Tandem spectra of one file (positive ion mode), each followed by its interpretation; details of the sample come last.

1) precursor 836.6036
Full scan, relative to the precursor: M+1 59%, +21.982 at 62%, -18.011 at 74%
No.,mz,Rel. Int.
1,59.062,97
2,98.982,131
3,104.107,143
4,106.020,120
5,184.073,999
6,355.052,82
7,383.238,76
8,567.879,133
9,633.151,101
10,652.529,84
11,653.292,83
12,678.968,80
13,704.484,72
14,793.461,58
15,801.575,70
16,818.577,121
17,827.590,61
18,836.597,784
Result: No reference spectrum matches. Formula: undetermined. By mass alone: 104.107 C5H14NO+, 59.062 C2H7N2+. tR 270 s. CE 20.

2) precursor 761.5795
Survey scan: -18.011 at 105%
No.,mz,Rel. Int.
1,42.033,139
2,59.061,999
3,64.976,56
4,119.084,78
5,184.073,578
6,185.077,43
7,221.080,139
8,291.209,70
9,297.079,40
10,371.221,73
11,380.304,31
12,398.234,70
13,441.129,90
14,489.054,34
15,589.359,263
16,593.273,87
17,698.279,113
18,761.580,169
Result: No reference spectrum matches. Formula: undetermined. By mass alone: 59.061 C2H7N2+, 42.033 C2H4N+. tR 268 s. CE 20.

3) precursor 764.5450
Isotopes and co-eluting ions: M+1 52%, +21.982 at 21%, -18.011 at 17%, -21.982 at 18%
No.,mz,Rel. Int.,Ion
1,59.061,91,
2,117.058,36,
3,184.073,999,C5H15NO4P+
4,380.236,44,
5,496.331,52,
6,747.532,108,
7,764.543,388,precursor
Result: Best ion formula, uncertain: C40H79NO10P+. Likely class: Glycerophospholipids. tR 267 s. CE 20.

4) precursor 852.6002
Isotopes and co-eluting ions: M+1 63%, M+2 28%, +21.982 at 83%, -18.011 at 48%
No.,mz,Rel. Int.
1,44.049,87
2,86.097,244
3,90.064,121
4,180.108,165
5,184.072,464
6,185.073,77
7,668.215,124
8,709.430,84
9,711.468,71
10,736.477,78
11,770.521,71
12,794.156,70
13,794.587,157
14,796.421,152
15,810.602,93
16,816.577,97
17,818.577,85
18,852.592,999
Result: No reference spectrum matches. Formula: undetermined. Neutral losses: 2 H2O to 816.577. By mass alone: 86.097 C5H12N+, 44.049 C2H6N+. tR 271 s. CE 20.

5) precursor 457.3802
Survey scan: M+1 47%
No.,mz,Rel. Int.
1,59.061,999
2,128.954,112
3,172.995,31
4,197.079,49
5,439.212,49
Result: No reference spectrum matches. Tentative formulas, best first: C29H49N2O2+ (score 0.28, explains 52%). By mass alone: 59.061 C2H7N2+. tR 276 s. CE 20.

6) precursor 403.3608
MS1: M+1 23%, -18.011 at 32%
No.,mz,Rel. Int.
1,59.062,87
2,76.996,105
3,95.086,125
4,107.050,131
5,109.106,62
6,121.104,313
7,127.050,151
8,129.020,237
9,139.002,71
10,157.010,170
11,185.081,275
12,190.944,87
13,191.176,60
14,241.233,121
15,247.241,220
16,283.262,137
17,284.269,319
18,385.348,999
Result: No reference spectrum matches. Formula: undetermined. Neutral losses: H2O to 385.348. By mass alone: 95.086 C7H11+, 59.062 C2H7N2+. tR 279 s. CE 20.

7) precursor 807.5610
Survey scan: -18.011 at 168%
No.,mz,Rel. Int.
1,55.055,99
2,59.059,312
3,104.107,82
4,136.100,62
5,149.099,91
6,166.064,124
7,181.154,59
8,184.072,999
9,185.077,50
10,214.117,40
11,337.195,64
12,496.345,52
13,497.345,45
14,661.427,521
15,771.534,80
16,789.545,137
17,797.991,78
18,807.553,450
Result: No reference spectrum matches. Formula: undetermined. Neutral losses: H2O to 789.545. By mass alone: 104.107 C5H14NO+, 59.059 C2H7N2+, 55.055 C4H7+. tR 273 s. CE 20.

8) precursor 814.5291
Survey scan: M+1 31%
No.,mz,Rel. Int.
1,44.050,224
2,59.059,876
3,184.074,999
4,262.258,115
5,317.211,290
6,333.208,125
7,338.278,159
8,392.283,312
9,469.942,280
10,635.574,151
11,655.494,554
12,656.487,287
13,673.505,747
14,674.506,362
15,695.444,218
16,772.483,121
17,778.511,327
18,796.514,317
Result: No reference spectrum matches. Formula: undetermined. Neutral losses: H2O to 796.514, 2 H2O to 778.511, C3H6 to 772.483, C2H8NO4P to 673.505. By mass alone: 59.059 C2H7N2+, 44.050 C2H6N+. tR 273 s. CE 20.

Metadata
Species named by the depositors: Mesocricetus auratus
Mass spectrometer: Agilent 6545 QTOF
Run details: chromatography: Reversed phase; Agilent InfinityLab Poroshell 120 EC-C18 (100 x 3mm,2.7um); material: Brain
Study: Advanced Lipidomics Using UHPLC-ESI-QTOF-MS/MS Reveals Novel Lipids in Hibernating Syrian Hamsters
Repository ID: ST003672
